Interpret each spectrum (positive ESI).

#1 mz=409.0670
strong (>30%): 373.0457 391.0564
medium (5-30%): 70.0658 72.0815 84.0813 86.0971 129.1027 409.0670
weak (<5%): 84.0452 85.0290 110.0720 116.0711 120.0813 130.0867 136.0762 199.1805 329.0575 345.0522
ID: Candidate ion formulas, none certain: C20H13N2O8+ 0.88. Top candidate: [M+H]+ of C20H12N2O8. Neutral losses: H2O to 391.0564, 2 H2O to 373.0457. Fragments with one fitting formula: 129.1027 C6H13N2O+, 86.0971 C5H12N+, 84.0813 C5H10N+, 72.0815 C4H10N+, 70.0658 C4H8N+. Eluted at 146 s.

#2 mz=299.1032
strong (>30%): 70.0659 [C4H8N+] 124.0759 [C7H10NO+] 281.0922 [C16H13N2O3+] 299.1033 [precursor]
medium (5-30%): 72.0813 84.0815 85.0290 [C4H5O2+] 86.0971 95.0608 [C5H7N2+] 114.0916 114.1283 116.0711 123.0441 [C7H7O2+] 138.0917 184.1444 236.1760 250.0649 253.0993
ID: Ion formula probably C16H15N2O4+. This scan alone may not settle the call. Estimated probability 0.84. Eluted at 150 s.

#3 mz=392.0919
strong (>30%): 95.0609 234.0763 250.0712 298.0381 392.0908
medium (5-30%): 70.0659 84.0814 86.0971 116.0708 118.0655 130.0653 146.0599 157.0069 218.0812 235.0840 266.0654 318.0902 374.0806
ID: Candidate ion formulas, none certain: C17H18N3O6S+ 0.44. Fragments with one fitting formula: 130.0653 C9H8N+, 118.0655 C8H8N+, 116.0708 C5H10NO2+, 95.0609 C5H7N2+, 86.0971 C5H12N+, 84.0814 C5H10N+, 70.0659 C4H8N+. Eluted at 153 s.

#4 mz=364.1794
strong (>30%): 70.0659 [C4H8N+] 72.0815 [C4H10N+] 84.0814 [C5H10N+] 86.0971 [C5H12N+] 122.0272 [C3H8NO2S+] 207.1380 [C13H19O2+] 225.1486 [C13H21O3+] 328.1578 [C16H26NO4S+] 346.1193 346.1683 [C16H28NO5S+] 364.1793 [precursor]
medium (5-30%): 93.0704 [C7H9+] 107.0861 [C8H11+] 116.0709 [C5H10NO2+] 120.0811 [C8H10N+] 161.1326 [C12H17+] 171.1171 [C13H15+] 251.1031
ID: C16H30NO6S+; most likely C16H29NO6S as [M+H]+. No structure assigned. This scan alone may not settle the call. Estimated probability 0.75. Eluted at 154 s.

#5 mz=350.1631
strong (>30%): 350.1632 [precursor]
medium (5-30%): 74.0608 [C3H8NO+] 86.0970 [C5H12N+] 116.0711 [C5H10NO2+] 120.0810 [C8H10N+] 130.1229 [C7H16NO+] 157.1338 [C8H17N2O+] 172.1333 [C9H18NO2+] 179.0373 [C9H8ClN2+] 247.0995 [C14H16ClN2+]
weak (<5%): 69.0706 [C5H9+] 70.0659 [C4H8N+] 72.0816 [C4H10N+] 84.0815 [C5H10N+] 87.0447 [C4H7O2+] 166.0866 [C9H12NO2+] 185.1287 [C9H17N2O2+] 281.2233
ID: Tentatively CC(=O)N(CCO)CCCC(C)Nc1ccnc2cc(Cl)ccc12 or a related isomer (C18H24ClN3O2, [M+H]+). Estimated probability 0.52. Eluted at 161 s.
Structure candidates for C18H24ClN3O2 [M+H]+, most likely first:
  CC(=O)N(CCO)CCCC(C)Nc1ccnc2cc(Cl)ccc12: 33%
  CC(=O)OCCNCCCC(C)Nc1ccnc2cc(Cl)ccc12 (in silico): 6%
  none of these: 61%

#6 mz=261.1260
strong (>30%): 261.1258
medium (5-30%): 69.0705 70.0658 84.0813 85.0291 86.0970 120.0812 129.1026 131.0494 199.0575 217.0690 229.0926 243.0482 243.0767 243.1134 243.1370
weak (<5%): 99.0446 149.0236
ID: Fragments with one fitting formula: 129.1026 C6H13N2O+, 99.0446 C5H7O2+, 86.0970 C5H12N+, 85.0291 C4H5O2+, 84.0813 C5H10N+, 70.0658 C4H8N+, 69.0705 C5H9+. Eluted at 162 s.

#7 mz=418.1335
strong (>30%): 262.1214 [C16H14N4+•] 418.1335 [precursor]
medium (5-30%): 261.1283 [C19H17O+] 293.1159 [C17H15N3O2+•]
weak (<5%): 70.0659 [C4H8N+] 72.0814 84.0815 [C5H10N+] 85.0290 [C4H5O2+] 86.0972 110.0719 [C5H8N3+] 116.0709 123.0443 139.0752 235.1103 260.1183 264.1132 [C16H14N3O+] 292.1077 354.1719 [C22H20N5+]
ID: Ion formula probably C22H20N5O2S+. Estimated probability 0.54. Eluted at 166 s.

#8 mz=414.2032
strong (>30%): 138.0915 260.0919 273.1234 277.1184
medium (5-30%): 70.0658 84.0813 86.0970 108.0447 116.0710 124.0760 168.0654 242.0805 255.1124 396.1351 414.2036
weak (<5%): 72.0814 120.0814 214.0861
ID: Candidate ion formulas, none certain: C22H28N3O5+ 0.15. Fragments with one fitting formula: 138.0915 C8H12NO+, 124.0760 C7H10NO+, 116.0710 C5H10NO2+, 108.0447 C6H6NO+, 86.0970 C5H12N+, 84.0813 C5H10N+, 70.0658 C4H8N+. Eluted at 167 s.

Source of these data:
Source: Homo sapiens
Acquired on: Q Exactive
Sample metadata: extract: methanol-water (1:1); clinical group: rheumatoid arthritis; material: feces; treatment: anti-inflammatory diet; time: visit T3; method: C18 reverse phase, ESI positive, Q Exactive
Data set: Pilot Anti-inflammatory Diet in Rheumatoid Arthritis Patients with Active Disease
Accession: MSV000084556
